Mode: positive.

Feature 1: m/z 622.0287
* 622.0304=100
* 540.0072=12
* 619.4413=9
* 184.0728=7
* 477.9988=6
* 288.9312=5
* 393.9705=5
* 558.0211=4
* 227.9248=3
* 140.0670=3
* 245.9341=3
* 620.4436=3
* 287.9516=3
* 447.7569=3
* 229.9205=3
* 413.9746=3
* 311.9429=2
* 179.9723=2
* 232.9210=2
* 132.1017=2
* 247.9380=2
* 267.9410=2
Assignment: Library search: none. No formula scored well. By mass alone: 132.1017 C6H14NO2+. Observed at 567 s.

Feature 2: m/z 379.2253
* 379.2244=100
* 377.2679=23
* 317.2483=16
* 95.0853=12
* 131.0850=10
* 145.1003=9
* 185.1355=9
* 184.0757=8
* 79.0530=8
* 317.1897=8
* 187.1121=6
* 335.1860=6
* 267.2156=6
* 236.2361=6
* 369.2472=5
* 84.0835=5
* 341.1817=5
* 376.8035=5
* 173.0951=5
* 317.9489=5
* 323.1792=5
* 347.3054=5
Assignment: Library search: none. No formula scored well. By mass alone: 95.0853 C7H11+. Observed at 569 s.

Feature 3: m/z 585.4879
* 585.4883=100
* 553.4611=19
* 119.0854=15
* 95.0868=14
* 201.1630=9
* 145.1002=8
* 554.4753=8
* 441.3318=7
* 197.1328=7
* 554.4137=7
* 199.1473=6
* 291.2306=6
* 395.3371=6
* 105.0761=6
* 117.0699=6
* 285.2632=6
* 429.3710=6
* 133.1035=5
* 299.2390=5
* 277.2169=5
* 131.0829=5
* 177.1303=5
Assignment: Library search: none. No formula scored well. Precursor loses CH4O to 553.4611. By mass alone: 119.0854 C9H11+, 117.0699 C9H9+. Observed at 556 s.

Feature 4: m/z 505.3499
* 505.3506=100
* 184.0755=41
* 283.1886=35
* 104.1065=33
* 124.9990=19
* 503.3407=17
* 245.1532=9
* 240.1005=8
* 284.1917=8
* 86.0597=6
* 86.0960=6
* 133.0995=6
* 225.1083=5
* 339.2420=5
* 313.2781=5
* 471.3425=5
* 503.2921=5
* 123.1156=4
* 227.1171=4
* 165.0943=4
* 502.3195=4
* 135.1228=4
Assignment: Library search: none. No formula scored well. By mass alone: 86.0960 C5H12N+, 86.0597 C4H8NO+. Observed at 551 s.

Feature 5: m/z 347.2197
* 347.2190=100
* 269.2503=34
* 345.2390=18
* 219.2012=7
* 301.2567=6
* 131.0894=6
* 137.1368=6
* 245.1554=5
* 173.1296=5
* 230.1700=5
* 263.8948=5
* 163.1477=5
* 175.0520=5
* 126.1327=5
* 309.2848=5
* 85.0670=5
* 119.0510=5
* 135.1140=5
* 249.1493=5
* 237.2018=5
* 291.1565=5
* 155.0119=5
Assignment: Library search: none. No formula scored well. Precursor loses C4H8 to 291.1565. Observed at 544 s.

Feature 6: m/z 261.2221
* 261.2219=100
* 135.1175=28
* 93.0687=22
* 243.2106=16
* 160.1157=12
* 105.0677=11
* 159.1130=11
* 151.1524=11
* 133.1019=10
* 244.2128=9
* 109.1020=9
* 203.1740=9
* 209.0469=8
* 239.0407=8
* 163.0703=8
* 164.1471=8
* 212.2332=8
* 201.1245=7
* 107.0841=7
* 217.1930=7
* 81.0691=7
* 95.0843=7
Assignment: Ion formula probably C18H29O+. Observed at 554 s.

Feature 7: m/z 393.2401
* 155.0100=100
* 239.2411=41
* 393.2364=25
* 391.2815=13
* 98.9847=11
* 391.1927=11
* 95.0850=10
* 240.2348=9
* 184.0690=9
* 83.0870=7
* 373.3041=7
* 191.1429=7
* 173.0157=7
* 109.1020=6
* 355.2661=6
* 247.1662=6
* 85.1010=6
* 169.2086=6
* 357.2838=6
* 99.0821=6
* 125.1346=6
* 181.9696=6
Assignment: Ion formula probably C19H38O6P+. (p = 0.84). Observed at 550 s.
Peaks:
m/z 85.1010 C6H13+
m/z 95.0850 C7H11+
m/z 98.9847 H4O4P+
m/z 109.1020 C8H13+
m/z 155.0100 C3H8O5P+
m/z 191.1429 C13H19O+
m/z 393.2364 C19H38O6P+ (precursor)

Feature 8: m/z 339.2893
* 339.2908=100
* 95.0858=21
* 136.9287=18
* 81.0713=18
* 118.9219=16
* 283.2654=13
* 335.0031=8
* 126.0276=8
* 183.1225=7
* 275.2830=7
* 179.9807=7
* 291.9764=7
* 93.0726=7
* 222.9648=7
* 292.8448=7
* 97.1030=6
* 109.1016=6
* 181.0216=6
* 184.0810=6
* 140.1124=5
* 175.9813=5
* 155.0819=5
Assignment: The ion is C21H39O3+. Observed at 520 s.

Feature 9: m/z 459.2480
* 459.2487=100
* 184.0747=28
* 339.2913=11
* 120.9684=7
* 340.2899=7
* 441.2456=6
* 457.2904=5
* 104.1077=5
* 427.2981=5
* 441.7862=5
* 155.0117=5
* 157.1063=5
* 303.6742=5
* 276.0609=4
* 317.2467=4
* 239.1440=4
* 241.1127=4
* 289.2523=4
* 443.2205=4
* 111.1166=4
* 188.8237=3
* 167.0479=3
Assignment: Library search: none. No formula scored well. By mass alone: 111.1166 C8H15+. Observed at 537 s.

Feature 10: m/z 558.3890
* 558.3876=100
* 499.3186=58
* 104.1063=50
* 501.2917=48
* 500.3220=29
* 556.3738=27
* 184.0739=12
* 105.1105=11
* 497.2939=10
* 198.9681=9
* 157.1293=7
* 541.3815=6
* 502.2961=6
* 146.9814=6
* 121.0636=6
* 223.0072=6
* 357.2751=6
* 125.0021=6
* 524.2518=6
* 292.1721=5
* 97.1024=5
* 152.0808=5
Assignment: The ion is C28H58NNaO6P+. Observed at 550 s.

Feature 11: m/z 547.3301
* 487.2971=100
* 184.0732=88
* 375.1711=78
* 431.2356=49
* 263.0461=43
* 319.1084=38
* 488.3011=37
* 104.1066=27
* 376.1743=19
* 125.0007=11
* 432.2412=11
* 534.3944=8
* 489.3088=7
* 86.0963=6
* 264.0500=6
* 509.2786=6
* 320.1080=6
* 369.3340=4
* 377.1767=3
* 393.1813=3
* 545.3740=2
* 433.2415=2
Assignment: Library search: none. No formula scored well. By mass alone: 104.1066 C5H14NO+, 86.0963 C5H12N+. Observed at 578 s.

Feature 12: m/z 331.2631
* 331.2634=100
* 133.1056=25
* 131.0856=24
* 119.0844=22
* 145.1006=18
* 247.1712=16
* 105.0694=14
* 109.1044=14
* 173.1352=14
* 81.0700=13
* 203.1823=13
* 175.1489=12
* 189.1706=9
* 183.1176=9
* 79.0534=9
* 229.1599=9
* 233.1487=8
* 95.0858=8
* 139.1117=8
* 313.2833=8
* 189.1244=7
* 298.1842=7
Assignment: The ion is C22H35O2+. Observed at 535 s.

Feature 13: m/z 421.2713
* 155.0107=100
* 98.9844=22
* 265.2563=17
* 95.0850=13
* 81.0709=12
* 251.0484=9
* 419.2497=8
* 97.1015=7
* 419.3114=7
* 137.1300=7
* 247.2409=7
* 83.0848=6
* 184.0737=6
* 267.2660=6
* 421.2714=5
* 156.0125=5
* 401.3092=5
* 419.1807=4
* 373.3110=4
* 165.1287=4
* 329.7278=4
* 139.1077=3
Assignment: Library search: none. Ranked ion formulas (unconfirmed): C21H42O6P+ (score 0.17, explains 36%). By mass alone: 97.1015 C7H13+. Observed at 576 s.

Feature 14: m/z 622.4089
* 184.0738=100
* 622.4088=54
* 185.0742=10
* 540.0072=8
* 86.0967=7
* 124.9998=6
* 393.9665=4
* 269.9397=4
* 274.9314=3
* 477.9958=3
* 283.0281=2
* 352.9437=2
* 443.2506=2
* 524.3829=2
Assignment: Tentatively the lipid PC 23:1;O (C31H60NO9P, [M+H]+). A better scan would help confirm this. (p = 0.54). Observed at 527 s.
Peaks:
m/z 86.0967 C5H12N+
m/z 124.9998 C2H6O4P+
m/z 184.0738 C5H15NO4P+
m/z 622.4088 C31H61NO9P+ (precursor)

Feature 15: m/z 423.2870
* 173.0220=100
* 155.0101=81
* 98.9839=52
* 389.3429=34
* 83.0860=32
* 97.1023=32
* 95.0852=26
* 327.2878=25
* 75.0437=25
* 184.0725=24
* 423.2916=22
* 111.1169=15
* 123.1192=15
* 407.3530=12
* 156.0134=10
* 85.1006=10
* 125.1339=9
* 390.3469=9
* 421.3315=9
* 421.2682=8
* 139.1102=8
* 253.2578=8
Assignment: Likely the lipid LPA O-18:1 (C21H43O6P, [M+H]+). (p = 0.74). Observed at 553 s.
Peaks:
m/z 75.0437 C3H7O2+
m/z 83.0860 C6H11+
m/z 85.1006 C6H13+
m/z 95.0852 C7H11+
m/z 98.9839 H4O4P+
m/z 111.1169 C8H15+
m/z 155.0101 C3H8O5P+
m/z 173.0220 C3H10O6P+
m/z 423.2916 C21H44O6P+ (precursor)

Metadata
Species: Homo sapiens
Instrument: maXis 4G
Preparation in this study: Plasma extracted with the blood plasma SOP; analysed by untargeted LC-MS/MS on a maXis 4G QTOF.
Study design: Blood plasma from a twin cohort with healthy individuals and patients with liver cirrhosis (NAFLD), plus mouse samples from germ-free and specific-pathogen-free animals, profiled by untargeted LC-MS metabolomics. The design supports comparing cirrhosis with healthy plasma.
Material: blood plasma
Clinical group: healthy
Dataset: Nobel twin study blood plasma
